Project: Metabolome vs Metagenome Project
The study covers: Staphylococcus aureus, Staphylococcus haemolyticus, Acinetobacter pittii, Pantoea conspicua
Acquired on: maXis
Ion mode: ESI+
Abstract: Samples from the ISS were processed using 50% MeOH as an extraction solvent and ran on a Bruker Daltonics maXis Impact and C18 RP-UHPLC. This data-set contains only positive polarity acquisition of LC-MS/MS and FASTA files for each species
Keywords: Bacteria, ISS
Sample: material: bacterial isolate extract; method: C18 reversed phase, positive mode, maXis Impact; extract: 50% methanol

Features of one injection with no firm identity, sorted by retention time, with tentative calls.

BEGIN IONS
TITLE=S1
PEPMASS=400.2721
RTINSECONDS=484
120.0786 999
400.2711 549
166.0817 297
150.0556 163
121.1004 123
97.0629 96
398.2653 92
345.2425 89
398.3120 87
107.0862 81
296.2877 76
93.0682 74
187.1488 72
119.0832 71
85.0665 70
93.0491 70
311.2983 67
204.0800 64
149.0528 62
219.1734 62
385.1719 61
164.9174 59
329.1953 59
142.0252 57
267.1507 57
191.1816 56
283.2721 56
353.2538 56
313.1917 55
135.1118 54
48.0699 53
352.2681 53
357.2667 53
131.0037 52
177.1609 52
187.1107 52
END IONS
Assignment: Low-mass fragments fit 135.1118 C5H15N2O2+, 121.1004 C9H13+, 107.0862 C8H11+. No formula scored well. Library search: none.

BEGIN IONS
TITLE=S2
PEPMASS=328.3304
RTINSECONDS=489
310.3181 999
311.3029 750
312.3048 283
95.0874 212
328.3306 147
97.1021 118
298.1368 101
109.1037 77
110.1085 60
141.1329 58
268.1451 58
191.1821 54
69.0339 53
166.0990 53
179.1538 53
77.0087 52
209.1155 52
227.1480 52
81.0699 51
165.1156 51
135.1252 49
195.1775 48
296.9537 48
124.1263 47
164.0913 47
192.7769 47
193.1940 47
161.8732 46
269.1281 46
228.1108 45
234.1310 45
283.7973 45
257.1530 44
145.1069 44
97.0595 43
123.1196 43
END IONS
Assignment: Neutral losses: NH3 to 311.3029, H2O to 310.3181. Low-mass fragments fit 81.0699 C6H9+, 69.0339 C4H5O+. No formula scored well. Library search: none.

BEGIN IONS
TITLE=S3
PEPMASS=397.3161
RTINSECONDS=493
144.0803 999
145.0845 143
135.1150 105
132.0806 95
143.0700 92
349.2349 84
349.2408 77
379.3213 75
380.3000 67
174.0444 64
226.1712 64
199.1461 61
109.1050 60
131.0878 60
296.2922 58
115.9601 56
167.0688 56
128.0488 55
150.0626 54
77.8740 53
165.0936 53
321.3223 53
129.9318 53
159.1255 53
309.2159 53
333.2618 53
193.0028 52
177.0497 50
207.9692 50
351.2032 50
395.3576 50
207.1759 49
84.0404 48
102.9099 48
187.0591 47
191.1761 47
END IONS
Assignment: Low-mass fragments fit 144.0803 C10H10N+, 132.0806 C9H10N+, 128.0488 C9H6N+. No formula scored well. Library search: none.

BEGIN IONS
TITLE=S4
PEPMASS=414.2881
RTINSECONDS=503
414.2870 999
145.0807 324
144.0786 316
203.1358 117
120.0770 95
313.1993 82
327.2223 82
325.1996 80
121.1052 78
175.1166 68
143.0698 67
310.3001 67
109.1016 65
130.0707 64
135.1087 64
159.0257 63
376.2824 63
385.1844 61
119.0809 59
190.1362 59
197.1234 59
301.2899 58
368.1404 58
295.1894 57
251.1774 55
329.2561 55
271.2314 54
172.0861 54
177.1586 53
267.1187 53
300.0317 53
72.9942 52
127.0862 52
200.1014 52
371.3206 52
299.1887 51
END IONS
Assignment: Low-mass fragments fit 172.0861 C10H10N3+, 119.0809 C4H11N2O2+, 109.1016 C8H13+. No formula scored well. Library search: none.

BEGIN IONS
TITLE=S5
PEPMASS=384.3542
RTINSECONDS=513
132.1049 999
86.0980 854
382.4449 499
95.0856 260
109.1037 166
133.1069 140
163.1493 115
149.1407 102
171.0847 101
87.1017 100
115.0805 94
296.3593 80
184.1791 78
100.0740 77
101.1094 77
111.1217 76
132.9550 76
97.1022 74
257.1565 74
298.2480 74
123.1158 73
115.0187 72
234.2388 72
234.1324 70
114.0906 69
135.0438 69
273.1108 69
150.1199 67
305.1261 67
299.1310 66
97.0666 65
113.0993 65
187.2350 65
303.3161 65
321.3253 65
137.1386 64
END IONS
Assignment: Low-mass fragments fit 123.1158 C9H15+, 95.0856 C7H11+. No formula scored well. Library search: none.

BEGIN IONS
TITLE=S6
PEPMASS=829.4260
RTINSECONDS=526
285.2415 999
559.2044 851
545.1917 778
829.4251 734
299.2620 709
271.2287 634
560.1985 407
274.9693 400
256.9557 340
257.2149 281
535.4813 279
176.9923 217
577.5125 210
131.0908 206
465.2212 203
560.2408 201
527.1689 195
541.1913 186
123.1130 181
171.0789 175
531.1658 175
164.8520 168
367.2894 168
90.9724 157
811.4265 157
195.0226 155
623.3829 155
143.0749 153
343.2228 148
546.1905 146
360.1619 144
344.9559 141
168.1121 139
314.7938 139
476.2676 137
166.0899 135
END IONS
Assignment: Low-mass fragments fit 168.1121 C8H14N3O+. No formula scored well. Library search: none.

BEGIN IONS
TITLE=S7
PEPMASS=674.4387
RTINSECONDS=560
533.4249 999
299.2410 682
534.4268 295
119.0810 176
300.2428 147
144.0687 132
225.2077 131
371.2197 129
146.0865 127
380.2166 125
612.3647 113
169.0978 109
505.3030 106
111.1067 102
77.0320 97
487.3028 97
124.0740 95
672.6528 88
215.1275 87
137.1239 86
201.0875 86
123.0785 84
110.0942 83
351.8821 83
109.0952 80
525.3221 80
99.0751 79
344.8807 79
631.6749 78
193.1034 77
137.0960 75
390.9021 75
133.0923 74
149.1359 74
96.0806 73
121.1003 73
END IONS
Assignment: Low-mass fragments fit 121.1003 C9H13+, 119.0810 C4H11N2O2+, 96.0806 C6H10N+. No formula scored well. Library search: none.

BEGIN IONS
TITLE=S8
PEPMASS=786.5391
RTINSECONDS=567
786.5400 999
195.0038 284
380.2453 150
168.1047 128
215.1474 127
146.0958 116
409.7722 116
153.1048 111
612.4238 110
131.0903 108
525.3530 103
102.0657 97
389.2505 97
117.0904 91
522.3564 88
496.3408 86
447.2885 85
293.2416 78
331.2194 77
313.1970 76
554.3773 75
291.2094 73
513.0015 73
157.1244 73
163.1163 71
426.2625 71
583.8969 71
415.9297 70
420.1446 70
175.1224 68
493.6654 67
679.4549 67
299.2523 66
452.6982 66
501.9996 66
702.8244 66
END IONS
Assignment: Low-mass fragments fit 146.0958 C10H12N+, 102.0657 C3H8N3O+. No formula scored well. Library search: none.

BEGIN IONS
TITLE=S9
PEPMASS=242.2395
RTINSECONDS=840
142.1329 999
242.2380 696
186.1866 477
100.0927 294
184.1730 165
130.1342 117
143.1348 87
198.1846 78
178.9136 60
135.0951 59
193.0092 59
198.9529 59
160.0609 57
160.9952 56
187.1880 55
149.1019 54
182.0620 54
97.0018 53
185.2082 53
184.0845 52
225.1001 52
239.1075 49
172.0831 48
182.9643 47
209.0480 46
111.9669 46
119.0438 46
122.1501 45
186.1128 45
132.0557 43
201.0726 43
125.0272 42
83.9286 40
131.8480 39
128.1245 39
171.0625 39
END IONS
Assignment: No formula scored well. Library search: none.

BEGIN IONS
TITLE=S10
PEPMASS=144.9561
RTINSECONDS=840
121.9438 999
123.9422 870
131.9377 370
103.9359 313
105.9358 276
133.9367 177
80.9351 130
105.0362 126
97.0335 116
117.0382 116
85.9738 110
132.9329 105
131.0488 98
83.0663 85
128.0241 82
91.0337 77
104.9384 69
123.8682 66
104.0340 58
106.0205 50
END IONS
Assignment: Reads as inorganic or metal-containing ion. (p = 0.65)
